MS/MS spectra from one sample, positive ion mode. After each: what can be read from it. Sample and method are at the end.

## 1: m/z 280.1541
88.0395:9 C3H6NO2+
94.0653:10 C6H8N+
95.0856:8 C7H11+
107.0605:7
119.0858:4 C9H11+
133.1012:4 C10H13+
140.0709:8 C7H10NO2+
145.1016:5
148.1118:4 C10H14N+
149.0712:4
152.0706:4 C8H10NO2+
163.0867:5
164.0907:7
166.0868:8 C9H12NO2+
174.0913:4 C11H12NO+
176.1073:7 C11H14NO+
181.0974:24
188.1073:4 C12H14NO+ (C3H8O3 lost)
191.1067:4 C12H15O2+ (C3H7NO2 lost)
202.0868:4 C12H12NO2+ (C3H10O2 lost)
206.1180:6 C12H16NO2+ (C3H6O2 lost)
216.1029:6 C13H14NO2+ (C2H8O2 lost)
216.1392:4 C14H18NO+ (CH2O2 + H2O lost)
218.1181:4 C13H16NO2+ (C2H6O2 lost)
220.0974:5 C12H14NO3+ (C3H8O lost)
220.1330:7 C13H18NO2+ (C2H4O2 lost)
234.1127:10 C13H16NO3+ (C2H6O lost)
234.1492:11 C14H20NO2+ (CH2O2 lost)
244.0969:6
248.0908:13
252.1238:5 C13H18NO4+ (C2H4 lost)
262.0721:7
262.1075:22
262.1443:15 C15H20NO3+ (H2O lost)
262.1804:8
280.1548:100 precursor
Call: Ion formula probably C15H22NO4+. A better scan would help confirm this. It comes off at 3.4 min.

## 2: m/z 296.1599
84.0811:1
103.0390:1
124.0759:1
161.0959:1
162.1027:20 C9H12N3+
204.1009:1
204.1149:1
206.1183:1
218.0819:1
232.0981:1
234.1138:1
236.0915:1
250.1074:1 C13H16NO4+ (CH6N2 lost)
260.0924:1
260.1295:1
264.1214:1
264.1618:1
278.1025:4
278.1426:2
278.1768:1
296.1598:100 precursor
Call: Ion formula probably C14H22N3O4+. This ion alone may not settle the call. It comes off at 3.5 min.

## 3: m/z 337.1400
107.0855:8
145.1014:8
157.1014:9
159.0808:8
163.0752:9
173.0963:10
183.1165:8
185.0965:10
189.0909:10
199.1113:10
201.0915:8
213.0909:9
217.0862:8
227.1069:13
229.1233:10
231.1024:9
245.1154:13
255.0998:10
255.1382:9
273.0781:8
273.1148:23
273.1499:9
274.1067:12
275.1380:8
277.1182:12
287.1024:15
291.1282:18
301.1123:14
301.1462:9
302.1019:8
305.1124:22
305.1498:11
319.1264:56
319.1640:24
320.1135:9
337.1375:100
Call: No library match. No confident formula. Precursor loses NH3 to 320.1135, C2H4O2 to 277.1182. Low-mass fragments fit 157.1014 C12H13+, 107.0855 C8H11+. It comes off at 3.5 min.

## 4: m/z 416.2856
86.0966:4
87.0443:3
89.0598:100 C4H9O2+
107.0702:2
133.0860:87 C6H13O3+
177.1123:34 C8H17O4+
221.1385:3
239.1485:3
283.1743:7 C12H27O7+
317.1016:3
317.1387:3
321.0974:3
327.2003:5 C14H31O8+ (C4H11NO lost)
335.1121:4
345.1344:4
353.1229:3
363.1077:4
363.1476:5
371.2281:52 C16H35O9+ (C2H7N lost)
381.1156:7
381.1567:4
399.1263:3
416.2902:6 precursor
Call: Likely formula C18H38O9 ([M+NH4]+, ion C18H42NO9+). Class: Organooxygen compounds. It comes off at 3.5 min.
Chance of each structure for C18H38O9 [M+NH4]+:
- 0.41 3,6,9,12,15,18,21,24-octaoxahexacosan-1-ol, CCOCCOCCOCCOCCOCCOCCOCCOCCO
- 0.59 something else

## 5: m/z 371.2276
87.0442:4 C4H7O2+
89.0598:100 C4H9O2+
133.0860:55 C6H13O3+
173.0965:2
177.1123:10 C8H17O4+
189.0912:3
203.1064:2
215.1074:2
243.1007:3
247.0963:3
261.1115:3
289.1079:4
307.1179:4
317.1013:2
335.1136:4
353.1269:4
371.2287:3 precursor
Call: [M+H]+ of C16H34O9; best candidate, uncertain: Octaethylene glycol, OCCOCCOCCOCCOCCOCCOCCOCCO. It comes off at 3.5 min.
Chance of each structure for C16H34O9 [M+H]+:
- 0.64 Octaethylene glycol, OCCOCCOCCOCCOCCOCCOCCOCCO
- 0.36 something else

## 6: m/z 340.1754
94.0652:6 C6H8N+
95.0856:5 C7H11+
102.0550:7 C4H8NO2+
119.0856:3 C9H11+
136.0758:2 C8H10NO+
138.0917:3 C8H12NO+
140.0707:7 C7H10NO2+
145.1012:3
166.0864:5 C9H12NO2+
173.0963:2 C12H13O+
183.0891:3
187.1118:3 C13H15O+
203.1069:2 C13H15O2+
216.1382:4 C14H18NO+
226.1067:4 C11H16NO4+
230.0824:3
234.1127:3 C13H16NO3+
234.1486:4 C14H20NO2+
248.1284:3 C14H18NO3+ (C3H8O3 lost)
262.1085:4 C14H16NO4+ (C3H10O2 lost)
262.1423:5
276.1245:5
280.1203:2
280.1542:52 C15H22NO4+ (C2H4O2 lost)
294.1359:4
294.1660:4
304.1183:6
304.1555:5 C17H22NO4+ (2 H2O lost)
305.1037:2
308.1128:3
322.0936:3
322.1295:16
322.1657:10 C17H24NO5+ (H2O lost)
322.2030:2
323.1197:3
340.1765:100 precursor
Call: Ion formula probably C17H26NO6+. It comes off at 3.5 min.

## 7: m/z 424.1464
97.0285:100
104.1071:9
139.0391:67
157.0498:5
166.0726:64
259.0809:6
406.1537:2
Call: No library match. No confident formula. Low-mass fragments fit 139.0391 C7H7O3+, 104.1071 C5H14NO+, 97.0285 C5H5O2+. It comes off at 3.5 min.

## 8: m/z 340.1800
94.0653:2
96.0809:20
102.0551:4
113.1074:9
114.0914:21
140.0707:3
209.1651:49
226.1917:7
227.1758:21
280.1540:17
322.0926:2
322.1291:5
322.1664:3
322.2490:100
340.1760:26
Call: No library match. No confident formula. Low-mass fragments fit 114.0914 C6H12NO+, 113.1074 C6H13N2+, 96.0809 C6H10N+. It comes off at 3.6 min.

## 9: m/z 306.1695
84.0809:1 C5H10N+
86.0969:1 C5H12N+
93.0699:1 C7H9+
95.0497:1 C6H7O+
96.0809:6 C6H10N+
107.0853:1 C8H11+
119.0854:2 C9H11+
131.0853:1 C10H11+
143.0855:1 C11H11+
147.0808:1 C10H11O+
191.0700:1 C11H11O3+
205.0863:1 C12H13O3+
214.0866:2
218.1168:1 C13H16NO2+ (C4H8O2 lost)
228.1020:1 C14H14NO2+ (C3H10O2 lost)
228.1390:4 C15H18NO+ (C2H6O3 lost)
244.1710:1
246.1148:2
246.1487:1 C15H20NO2+ (C2H4O2 lost)
253.1072:1
256.1337:8 C16H18NO2+ (CH6O2 lost)
260.1293:3 C15H18NO3+ (C2H6O lost)
260.1655:4 C16H22NO2+ (CH2O2 lost)
260.2017:3
262.2164:3
270.0774:1
270.1505:1
271.1165:1
274.0343:3
274.1122:2
274.1436:13 C16H20NO3+ (CH4O lost)
288.0901:2
288.1246:6
288.1595:12 C17H22NO3+ (H2O lost)
288.1953:3
306.1697:100 precursor
Call: Likely formula C17H23NO4 ([M+H]+, ion C17H24NO4+). It comes off at 3.6 min.
Chance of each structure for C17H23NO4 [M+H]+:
- 0.20 COC1CC=C2CCN3CCCC4(O)COC(=O)C=C4C23C1
- 0.06 COC1CC=C2CCN3CCCC4(CO)OC(=O)C=C4C23C1
- 0.04 CCC1=CC2CC3(OC(=O)C=C13)C1CCC(C(OC)OC)N21
- 0.03 COC(=O)CCC1CC2=CC(=O)OC23CC1N1CCCCC13 (in silico)
- 0.67 something else

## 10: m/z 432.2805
87.0443:5 C4H7O2+
89.0598:100 C4H9O2+
133.0860:69 C6H13O3+
177.1123:19 C8H17O4+
221.1387:3
327.2019:2
415.2543:18 C18H39O10+ (NH3 lost)
Call: Likely Nonaethylene glycol, OCCOCCOCCOCCOCCOCCOCCOCCOCCO (C18H38O10, [M+NH4]+). Class: Organooxygen compounds. It comes off at 3.7 min.
Chance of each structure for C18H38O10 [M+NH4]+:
- 0.88 Nonaethylene glycol, OCCOCCOCCOCCOCCOCCOCCOCCOCCO
- 0.12 something else

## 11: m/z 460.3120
86.0966:5
87.0442:7 C4H7O2+
89.0598:100 C4H9O2+
133.0861:84 C6H13O3+
177.1124:26 C8H17O4+
221.1376:3
263.0913:2
283.1755:2
361.1277:3
371.2277:3
379.0987:2
379.1400:5
389.1223:3
407.1329:8
415.2551:33 C18H39O10+ (C2H7N lost)
425.1497:3
447.3468:5
460.3120:4 precursor
Call: [M+NH4]+ of C20H42O10; best candidate, uncertain: PEG-10EO, CCOCCOCCOCCOCCOCCOCCOCCOCCOCCO. Class: Organooxygen compounds. It comes off at 3.7 min.
Chance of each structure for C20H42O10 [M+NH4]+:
- 0.52 PEG-10EO, CCOCCOCCOCCOCCOCCOCCOCCOCCOCCO
- 0.48 something else

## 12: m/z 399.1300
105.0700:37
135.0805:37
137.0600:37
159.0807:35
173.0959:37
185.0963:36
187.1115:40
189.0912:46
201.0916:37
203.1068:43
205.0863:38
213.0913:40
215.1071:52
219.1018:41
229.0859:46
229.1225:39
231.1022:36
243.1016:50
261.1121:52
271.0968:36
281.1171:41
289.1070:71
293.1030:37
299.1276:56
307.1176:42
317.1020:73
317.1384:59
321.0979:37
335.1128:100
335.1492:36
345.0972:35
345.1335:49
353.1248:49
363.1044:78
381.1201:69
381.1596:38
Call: Probably not a sample metabolite as such: calcium adduct ion, CaC15H28O8Na+. It comes off at 3.7 min.

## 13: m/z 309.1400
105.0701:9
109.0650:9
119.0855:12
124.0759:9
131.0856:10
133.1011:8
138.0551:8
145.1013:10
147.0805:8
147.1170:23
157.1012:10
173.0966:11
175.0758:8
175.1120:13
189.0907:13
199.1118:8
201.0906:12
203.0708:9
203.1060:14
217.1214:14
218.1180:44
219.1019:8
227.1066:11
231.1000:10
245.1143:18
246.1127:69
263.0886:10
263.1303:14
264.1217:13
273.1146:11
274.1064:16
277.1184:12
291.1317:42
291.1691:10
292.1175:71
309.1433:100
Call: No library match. No confident formula. Low-mass fragments fit 157.1012 C12H13+, 138.0551 C7H8NO2+, 131.0856 C10H11+, 124.0759 C7H10NO+, 119.0855 C9H11+, 109.0650 C7H9O+, 105.0701 C8H9+. It comes off at 3.8 min.

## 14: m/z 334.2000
81.0701:1 C6H9+
96.0808:3 C6H10N+
109.0653:1 C7H9O+
121.1009:1 C9H13+
124.0756:1 C7H10NO+
124.1115:1 C8H14N+
133.1019:1 C10H13+
162.0908:1 C10H12NO+
171.1176:1 C13H15+
176.1434:1 C12H18N+
190.1231:1 C12H16NO+
204.1749:1 C14H22N+
234.1493:2 C14H20NO2+
253.1083:1
270.1134:1
281.1017:1
288.1257:2
288.1606:1 C17H22NO3+ (C2H6O lost)
288.1948:1 C18H26NO2+ (CH2O2 lost)
290.2120:1 C18H28NO2+ (CO2 lost)
293.1482:1
298.1807:1 C19H24NO2+ (2 H2O lost)
299.1119:2
316.0870:1
316.1261:3
316.1569:3
316.1914:10 C19H26NO3+ (H2O lost)
317.1503:1
334.2019:100 precursor
Call: Likely formula C19H27NO4 ([M+H]+, ion C19H28NO4+). It comes off at 3.8 min.

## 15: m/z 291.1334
95.0495:3 C6H7O+
105.0700:3 C8H9+
124.0758:30 C7H10NO+
131.0856:3 C10H11+
133.1013:4 C10H13+
136.0761:3 C8H10NO+
143.0860:3 C11H11+
145.1016:4
157.1013:5 C12H13+
159.1172:4 C12H15+
171.1169:3 C13H15+
173.0964:3 C12H13O+
175.1118:3 C12H15O+
185.0966:5 C13H13O+
187.1121:4 C13H15O+
199.1116:5 C14H15O+ (CH4N2O3 lost)
200.1076:4 C13H14NO+ (C2H5NO3 lost)
202.1232:5 C13H16NO+ (C2H3NO3 lost)
203.1074:4 C13H15O2+ (C2H4N2O2 lost)
215.1187:28 C13H15N2O+ (C2H4O3 lost)
217.0973:4 C12H13N2O2+ (C3H6O2 lost)
217.1220:3
227.1069:5
227.1433:2
228.1014:5 C14H14NO2+ (CH5NO2 lost)
230.1186:3 C14H16NO2+ (CH3NO2 lost)
245.1297:49
245.1535:3
246.1130:8 C14H16NO3+ (CH3NO lost)
247.1461:5
259.1080:17 C14H15N2O3+ (CH4O lost)
263.1375:4
273.1226:22 C15H17N2O3+ (H2O lost)
273.1558:6
274.1073:9 C15H16NO4+ (NH3 lost)
291.1337:100 precursor
Call: Ion formula C15H19N2O4+; adduct and structure open. It comes off at 3.8 min.

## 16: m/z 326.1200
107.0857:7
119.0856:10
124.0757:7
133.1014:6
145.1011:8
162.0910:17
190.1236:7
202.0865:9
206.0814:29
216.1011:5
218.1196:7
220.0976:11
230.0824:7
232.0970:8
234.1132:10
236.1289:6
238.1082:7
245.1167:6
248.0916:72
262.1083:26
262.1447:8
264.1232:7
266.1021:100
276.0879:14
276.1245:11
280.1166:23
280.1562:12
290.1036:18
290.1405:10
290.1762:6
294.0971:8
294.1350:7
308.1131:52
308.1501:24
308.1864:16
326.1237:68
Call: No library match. No confident formula. Low-mass fragments fit 133.1014 C10H13+, 124.0757 C7H10NO+, 119.0856 C9H11+, 107.0857 C8H11+. It comes off at 3.8 min.

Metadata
Source given for the study: environmental samples
MS platform: Q Exactive
Sample: method: C18 reverse phase, positive ESI, Q Exactive; material: seawater dissolved organic matter; latitude and longitude as deposited: 34.85 N, 121.54 W; extract: PPL solid-phase extraction, methanol elution
Title: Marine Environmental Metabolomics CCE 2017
